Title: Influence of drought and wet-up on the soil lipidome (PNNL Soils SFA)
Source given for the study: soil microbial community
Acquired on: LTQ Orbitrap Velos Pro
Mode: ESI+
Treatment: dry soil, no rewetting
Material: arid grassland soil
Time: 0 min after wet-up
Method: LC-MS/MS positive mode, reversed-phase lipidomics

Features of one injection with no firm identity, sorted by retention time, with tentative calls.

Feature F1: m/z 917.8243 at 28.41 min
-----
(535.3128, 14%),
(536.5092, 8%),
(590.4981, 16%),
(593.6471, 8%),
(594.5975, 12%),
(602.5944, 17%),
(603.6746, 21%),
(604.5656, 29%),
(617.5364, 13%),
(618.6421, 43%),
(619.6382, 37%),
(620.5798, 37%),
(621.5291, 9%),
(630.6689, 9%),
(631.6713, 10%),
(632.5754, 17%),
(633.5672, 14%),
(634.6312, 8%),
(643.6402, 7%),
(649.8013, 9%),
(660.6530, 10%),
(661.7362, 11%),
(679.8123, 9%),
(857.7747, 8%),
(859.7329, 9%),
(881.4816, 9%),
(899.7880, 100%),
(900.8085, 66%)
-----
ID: Tentative composition C57H109N2O6+. This ion alone may not settle the call.
Fragment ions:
- 899.7880 C57H105NO6+•
- 633.5672 C40H75NO4+•
- 631.6713 C44H87O+
- 619.6382 C42H83O2+
- 617.5364 C39H71NO4+•
- 604.5656 C39H74NO3+
- 594.5975 C42H76N+
- 590.4981 C36H66N2O4+•

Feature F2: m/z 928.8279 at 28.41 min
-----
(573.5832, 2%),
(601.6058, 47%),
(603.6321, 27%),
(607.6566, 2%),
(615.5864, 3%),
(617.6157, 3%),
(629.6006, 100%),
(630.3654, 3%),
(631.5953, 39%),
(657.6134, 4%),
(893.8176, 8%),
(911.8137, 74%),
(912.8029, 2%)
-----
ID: Tentative composition C59H110NO6+.

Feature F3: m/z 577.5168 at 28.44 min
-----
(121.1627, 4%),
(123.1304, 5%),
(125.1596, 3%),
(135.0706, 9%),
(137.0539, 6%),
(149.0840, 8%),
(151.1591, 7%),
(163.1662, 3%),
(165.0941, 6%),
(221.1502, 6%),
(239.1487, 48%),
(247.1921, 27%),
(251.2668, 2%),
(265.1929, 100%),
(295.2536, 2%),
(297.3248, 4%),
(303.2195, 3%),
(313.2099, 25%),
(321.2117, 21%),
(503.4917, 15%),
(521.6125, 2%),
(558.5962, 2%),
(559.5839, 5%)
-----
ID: Composition C37H69O4+; not identified further. This scan alone may not settle the call.

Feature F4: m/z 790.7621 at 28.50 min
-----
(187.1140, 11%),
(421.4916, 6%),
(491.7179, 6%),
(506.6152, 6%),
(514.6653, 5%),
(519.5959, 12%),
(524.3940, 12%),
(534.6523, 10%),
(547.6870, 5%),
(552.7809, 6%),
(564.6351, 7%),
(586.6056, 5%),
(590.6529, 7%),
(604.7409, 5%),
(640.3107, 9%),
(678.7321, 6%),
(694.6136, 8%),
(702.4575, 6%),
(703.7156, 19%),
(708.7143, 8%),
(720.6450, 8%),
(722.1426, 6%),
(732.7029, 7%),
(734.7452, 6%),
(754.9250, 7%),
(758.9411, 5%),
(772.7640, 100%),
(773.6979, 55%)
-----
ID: Tentative composition C51H100NO4+. This scan alone may not settle the call.

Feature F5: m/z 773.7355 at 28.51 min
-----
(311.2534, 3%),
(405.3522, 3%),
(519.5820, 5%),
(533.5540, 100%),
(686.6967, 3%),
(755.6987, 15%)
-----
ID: Tentative composition C51H97O4+. This ion alone may not settle the call.

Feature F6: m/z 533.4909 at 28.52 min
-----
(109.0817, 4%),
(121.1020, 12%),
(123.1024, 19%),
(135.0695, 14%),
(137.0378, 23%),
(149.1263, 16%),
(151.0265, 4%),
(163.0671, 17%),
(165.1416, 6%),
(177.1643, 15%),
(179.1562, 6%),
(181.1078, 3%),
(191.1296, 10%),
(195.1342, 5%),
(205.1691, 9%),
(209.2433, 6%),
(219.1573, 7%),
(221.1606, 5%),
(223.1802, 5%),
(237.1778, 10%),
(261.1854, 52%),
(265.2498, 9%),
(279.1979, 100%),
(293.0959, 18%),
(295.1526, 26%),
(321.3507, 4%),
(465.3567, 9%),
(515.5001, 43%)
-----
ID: Tentative composition C35H65O3+. This scan alone may not settle the call.

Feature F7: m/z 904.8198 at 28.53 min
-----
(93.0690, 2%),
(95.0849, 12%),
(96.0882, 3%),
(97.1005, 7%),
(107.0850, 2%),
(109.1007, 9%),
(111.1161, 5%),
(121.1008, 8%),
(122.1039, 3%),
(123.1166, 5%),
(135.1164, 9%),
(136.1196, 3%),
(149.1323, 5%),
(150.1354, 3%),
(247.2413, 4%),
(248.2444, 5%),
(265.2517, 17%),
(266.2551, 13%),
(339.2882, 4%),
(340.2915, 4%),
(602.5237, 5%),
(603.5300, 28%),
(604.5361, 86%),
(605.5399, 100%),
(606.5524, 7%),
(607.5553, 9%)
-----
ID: Tentative composition C57H108NO6+. What was isolated is the M+2 isotope of that ion.

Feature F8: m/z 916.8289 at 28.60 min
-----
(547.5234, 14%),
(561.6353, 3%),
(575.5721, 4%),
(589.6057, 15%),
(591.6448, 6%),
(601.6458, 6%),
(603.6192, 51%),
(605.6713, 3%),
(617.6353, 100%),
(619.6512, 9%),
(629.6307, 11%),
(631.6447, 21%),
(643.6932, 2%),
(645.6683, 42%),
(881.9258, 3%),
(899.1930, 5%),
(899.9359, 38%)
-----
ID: Composition C58H110NO6+; not identified further. This scan alone may not settle the call.
